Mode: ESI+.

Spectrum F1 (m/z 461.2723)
- + 0-5%: 57.071 [C4H9+] 67.055 [C5H7+] 69.070 [C5H9+] 71.086 [C5H11+] 81.070 [C6H9+] 83.086 [C6H11+] 90.977 95.086 [C7H11+] 97.102 [C7H13+] 107.086 [C8H11+] 109.101 [C8H13+] 121.101 [C9H13+] 135.117 [C10H15+] 229.105 [C9H18NaO5+] 313.199 [C15H30NaO5+] 359.029 371.239 383.191 389.252 [C18H38NaO7+ (loss of C3H4O2)] 403.228
- ++ 5-25%: 415.221
- ++++ 60-100%: 461.271 [C21H42NaO9+ (precursor)]
Interpretation: Ion formula probably C21H42NaO9+. This spectrum alone may not be enough to confirm it. RT = 44.0 min

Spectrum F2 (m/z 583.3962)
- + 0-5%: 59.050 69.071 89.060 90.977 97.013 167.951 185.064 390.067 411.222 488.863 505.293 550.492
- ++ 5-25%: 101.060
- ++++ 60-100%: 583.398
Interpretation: Low-mass fragments fit 101.060 C5H9O2+, 89.060 C4H9O2+. RT = 44.0 min

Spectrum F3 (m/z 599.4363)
- + 0-5%: 62.897 87.045 99.074 272.061 362.785 418.268 453.673 487.678
- ++ 5-25%: 57.034 [C3H5O+] 89.060 [C4H9O2+] 90.977 101.060 [C5H9O2+] 117.091 [C6H13O2+]
- ++++ 60-100%: 59.050 [C3H7O+]
Interpretation: [M+H]+ of C30H62O11; a weak lead is CC(O)COC(C)COC(C)COC(C)COC(C)COCC(C)OCC(C)OCC(C)OCC(C)OCC(C)O or something close to it. Class: Organooxygen compounds. RT = 44.0 min.
Ranked candidates for C30H62O11 [M+H]+: 30% PPG (10), CC(O)COC(C)COC(C)COC(C)COC(C)COC(C)COC(C)COC(C)COC(C)COC(C)CO; 13% CC(O)COC(C)COC(C)COC(C)COC(C)COCC(C)OCC(C)OCC(C)OCC(C)OCC(C)O; 57% not listed

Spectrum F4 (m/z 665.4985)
- + 0-5%: 54.005 137.003 331.171 541.479
- ++ 5-25%: 59.050 [C3H7O+] 90.977 162.104 559.494
- +++ 25-60%: 130.003
- ++++ 60-100%: 148.013 [C2H8NNaO3P+] 540.475 [C34H63NNaO2+] 558.486
Interpretation: C36H71N2NaO5P+; most likely C36H71N2O5P as [M+Na]+. No structure assigned. This ion alone may not settle the call. RT = 43.9 min

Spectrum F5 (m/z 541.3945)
- + 0-5%: 115.075
- ++ 5-25%: 57.034 [C3H5O+] 89.060 [C4H9O2+] 90.977 101.060 [C5H9O2+] 117.091 [C6H13O2+] 274.953
- ++++ 60-100%: 59.050 [C3H7O+]
Interpretation: [M+H]+ of C27H56O10; best candidate, uncertain: PPG (9), CC(O)COC(C)COC(C)COC(C)COC(C)COC(C)COC(C)COC(C)COC(C)CO. Class: Organooxygen compounds. RT = 44.1 min.
Ranked candidates for C27H56O10 [M+H]+: 62% PPG (9), CC(O)COC(C)COC(C)COC(C)COC(C)COC(C)COC(C)COC(C)COC(C)CO; 38% not listed

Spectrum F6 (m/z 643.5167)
- + 0-5%: 57.071 59.050 69.070 [C5H9+] 83.086 121.101 126.032 256.263 263.257
- ++ 5-25%: 67.055 [C5H7+] 81.070 [C6H9+] 95.086 [C7H11+] 109.102 [C8H13+] 280.263 501.486 519.496
- +++ 25-60%: 262.253 [C18H32N+] 518.493 [C34H64NO2+]
- ++++ 60-100%: 500.483 [C34H62NO+]
Interpretation: [M+H]+ of C36H71N2O5P; a weak lead is CCCCCCCCCC=CCCC=CC(O)C(COP(=O)(O)CCN)NC(=O)CCCCCCCCCCCCCCC or something close to it. Class: Sphingolipids. RT = 44.1 min.
Ranked candidates for C36H71N2O5P [M+H]+: 38% CCCCCCCCCC=CCCC=CC(O)C(COP(=O)(O)CCN)NC(=O)CCCCCCCCCCCCCCC; 62% not listed

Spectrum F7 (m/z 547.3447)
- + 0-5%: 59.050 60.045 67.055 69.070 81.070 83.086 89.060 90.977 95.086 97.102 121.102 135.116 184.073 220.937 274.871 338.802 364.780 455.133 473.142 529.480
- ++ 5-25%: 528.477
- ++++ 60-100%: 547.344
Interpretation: Low-mass fragments fit 121.102 C9H13+, 97.102 C7H13+, 95.086 C7H11+, 89.060 C4H9O2+, 83.086 C6H11+, 81.070 C6H9+, 69.070 C5H9+, 67.055 C5H7+, 60.045 C2H6NO+, 59.050 C3H7O+. RT = 44.0 min

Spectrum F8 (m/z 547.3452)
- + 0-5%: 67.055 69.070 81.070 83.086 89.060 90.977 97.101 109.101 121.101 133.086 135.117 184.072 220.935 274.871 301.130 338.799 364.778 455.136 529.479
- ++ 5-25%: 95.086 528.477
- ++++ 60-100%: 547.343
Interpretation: Low-mass fragments fit 121.101 C9H13+, 109.101 C8H13+, 97.101 C7H13+, 95.086 C7H11+, 89.060 C4H9O2+, 83.086 C6H11+, 81.070 C6H9+, 69.070 C5H9+, 67.055 C5H7+. RT = 44.0 min

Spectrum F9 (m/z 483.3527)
- + 0-5%: 115.076 [C6H11O2+] 311.258
- ++ 5-25%: 57.034 [C3H5O+] 89.060 [C4H9O2+] 90.977 101.060 [C5H9O2+] 117.091 [C6H13O2+] 133.086 [C6H13O3+]
- ++++ 60-100%: 59.050 [C3H7O+]
Interpretation: Likely PPG (8), CC(O)COC(C)COC(C)COC(C)COC(C)COC(C)COC(C)COC(C)CO or a close isomer (C24H50O9, [M+H]+). Class: Organooxygen compounds. RT = 43.9 min.
Ranked candidates for C24H50O9 [M+H]+: 23% PPG (8), CC(O)COC(C)COC(C)COC(C)COC(C)COC(C)COC(C)COC(C)CO; 13% CC(O)COC(C)COC(C)COC(C)COCC(C)OCC(C)OCC(C)OCC(C)O; 64% not listed

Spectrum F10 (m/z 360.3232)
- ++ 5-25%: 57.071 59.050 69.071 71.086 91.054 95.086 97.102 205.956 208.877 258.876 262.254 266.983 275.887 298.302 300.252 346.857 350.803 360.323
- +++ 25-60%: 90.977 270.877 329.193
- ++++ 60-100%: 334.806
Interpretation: The ion is C22H43NNaO+. This ion alone may not settle the call. RT = 44.0 min

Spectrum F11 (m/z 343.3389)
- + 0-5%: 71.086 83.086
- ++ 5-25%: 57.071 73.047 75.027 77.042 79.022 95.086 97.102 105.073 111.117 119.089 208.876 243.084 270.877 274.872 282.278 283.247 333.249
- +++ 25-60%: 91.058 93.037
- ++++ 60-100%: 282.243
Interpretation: Low-mass fragments fit 111.117 C8H15+, 97.102 C7H13+, 95.086 C7H11+. RT = 44.0 min

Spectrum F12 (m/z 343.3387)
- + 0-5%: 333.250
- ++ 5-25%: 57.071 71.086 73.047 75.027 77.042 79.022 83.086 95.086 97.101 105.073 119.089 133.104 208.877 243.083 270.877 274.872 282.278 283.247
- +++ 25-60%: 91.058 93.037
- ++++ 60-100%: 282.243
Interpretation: Low-mass fragments fit 97.101 C7H13+, 95.086 C7H11+, 83.086 C6H11+, 71.086 C5H11+. RT = 43.9 min

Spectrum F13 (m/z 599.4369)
- + 0-5%: 81.071 [C6H9+] 364.781
- ++ 5-25%: 57.034 [C3H5O+] 89.060 [C4H9O2+] 90.977 117.091 [C6H13O2+]
- +++ 25-60%: 101.060 [C5H9O2+]
- ++++ 60-100%: 59.050 [C3H7O+]
Interpretation: [M+H]+ of C30H62O11; a weak lead is CC(O)COC(C)COC(C)COC(C)COC(C)COCC(C)OCC(C)OCC(C)OCC(C)OCC(C)O or something close to it. Class: Organooxygen compounds. RT = 44.1 min.
Ranked candidates for C30H62O11 [M+H]+: 30% PPG (10), CC(O)COC(C)COC(C)COC(C)COC(C)COC(C)COC(C)COC(C)COC(C)COC(C)CO; 13% CC(O)COC(C)COC(C)COC(C)COC(C)COCC(C)OCC(C)OCC(C)OCC(C)OCC(C)O; 57% not listed

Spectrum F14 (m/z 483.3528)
- + 0-5%: 57.071 175.133 311.257 360.785
- ++ 5-25%: 57.034 [C3H5O+] 89.060 [C4H9O2+] 90.977 101.060 [C5H9O2+] 117.091 [C6H13O2+] 133.086 [C6H13O3+]
- ++++ 60-100%: 59.050 [C3H7O+]
Interpretation: Likely PPG (8), CC(O)COC(C)COC(C)COC(C)COC(C)COC(C)COC(C)COC(C)CO or a close isomer (C24H50O9, [M+H]+). Class: Organooxygen compounds. RT = 44.0 min.
Ranked candidates for C24H50O9 [M+H]+: 23% PPG (8), CC(O)COC(C)COC(C)COC(C)COC(C)COC(C)COC(C)COC(C)CO; 13% CC(O)COC(C)COC(C)COC(C)COCC(C)OCC(C)OCC(C)OCC(C)O; 64% not listed

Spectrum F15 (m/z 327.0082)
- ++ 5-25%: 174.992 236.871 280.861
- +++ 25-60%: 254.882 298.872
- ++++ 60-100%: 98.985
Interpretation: Ion formula probably C9H19Cl3O4P+. RT = 43.9 min

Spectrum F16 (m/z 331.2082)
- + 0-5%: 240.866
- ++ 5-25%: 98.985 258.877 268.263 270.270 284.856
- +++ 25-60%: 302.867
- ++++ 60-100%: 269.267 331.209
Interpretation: Ion formula probably C15H32NaO6+. This ion alone may not settle the call. Some main peaks are unassigned, so the spectrum may be mixed. RT = 44.0 min

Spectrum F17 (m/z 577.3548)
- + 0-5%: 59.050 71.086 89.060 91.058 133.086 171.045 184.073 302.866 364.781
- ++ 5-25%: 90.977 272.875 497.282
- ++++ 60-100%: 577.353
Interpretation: Low-mass fragments fit 133.086 C6H13O3+, 89.060 C4H9O2+, 71.086 C5H11+, 59.050 C3H7O+. RT = 44.1 min

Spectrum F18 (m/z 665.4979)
- + 0-5%: 115.076 374.083 537.175
- ++ 5-25%: 59.050 [C3H7O+] 90.977 130.003 541.479
- ++++ 60-100%: 148.013 [C2H8NNaO3P+] 540.475 [C34H63NNaO2+] 558.486
Interpretation: C36H71N2NaO5P+; most likely C36H71N2O5P as [M+Na]+. No structure assigned. This ion alone may not settle the call. RT = 44.1 min

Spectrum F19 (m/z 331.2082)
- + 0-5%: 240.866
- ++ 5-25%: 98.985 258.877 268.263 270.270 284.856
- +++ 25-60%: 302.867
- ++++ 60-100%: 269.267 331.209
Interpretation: Ion formula probably C15H32NaO6+. This ion alone may not settle the call. Some main peaks are unassigned, so the spectrum may be mixed. RT = 43.9 min

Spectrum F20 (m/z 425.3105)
- + 0-5%: 69.071 [C5H9+] 81.071 85.102 [C6H13+] 155.070 [C8H11O3+] 266.249
- ++ 5-25%: 57.034 [C3H5O+] 57.071 [C4H9+] 71.086 [C5H11+] 101.060 [C5H9O2+] 117.091 [C6H13O2+] 365.194 411.259
- ++++ 60-100%: 59.050 [C3H7O+]
Interpretation: Likely PPG (7), CC(O)COC(C)COC(C)COC(C)COC(C)COC(C)COC(C)CO or a close isomer (C21H44O8, [M+H]+). Class: Organooxygen compounds. RT = 44.0 min.
Ranked candidates for C21H44O8 [M+H]+: 22% PPG (7), CC(O)COC(C)COC(C)COC(C)COC(C)COC(C)COC(C)CO; 5% CC(O)COCC(C)OCC(C)OCC(C)OCC(C)OCC(C)OCC(C)O; 73% not listed

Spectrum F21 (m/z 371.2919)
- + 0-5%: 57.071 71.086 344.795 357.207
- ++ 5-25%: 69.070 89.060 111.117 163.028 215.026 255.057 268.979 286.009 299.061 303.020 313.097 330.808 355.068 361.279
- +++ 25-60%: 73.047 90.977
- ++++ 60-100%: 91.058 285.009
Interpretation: Ion formula probably C23H40NaO2+. This ion alone may not settle the call. Some main peaks are unassigned, so the spectrum may be mixed. RT = 44.0 min

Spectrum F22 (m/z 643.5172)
- + 0-5%: 59.050 [C3H7O+] 67.055 [C5H7+] 69.070 [C5H9+] 83.086 93.070 97.102 126.032 133.101 256.264 263.257
- ++ 5-25%: 81.070 [C6H9+] 95.086 [C7H11+] 109.101 [C8H13+] 280.264 [C18H34NO+] 501.486 519.498
- +++ 25-60%: 262.253 [C18H32N+] 518.492
- ++++ 60-100%: 500.483 [C34H62NO+]
Interpretation: [M+H]+ of C36H71N2O5P; a weak lead is CCCCCCCCCC=CCCC=CC(O)C(COP(=O)(O)CCN)NC(=O)CCCCCCCCCCCCCCC or something close to it. Class: Sphingolipids. RT = 44.0 min.
Ranked candidates for C36H71N2O5P [M+H]+: 38% CCCCCCCCCC=CCCC=CC(O)C(COP(=O)(O)CCN)NC(=O)CCCCCCCCCCCCCCC; 62% not listed

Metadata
Species: Bathymodiolus gladius
Instrument: Q Exactive
Preparation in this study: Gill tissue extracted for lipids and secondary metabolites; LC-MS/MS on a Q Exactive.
Material: gill tissue
Title: Bathymodiolus comp
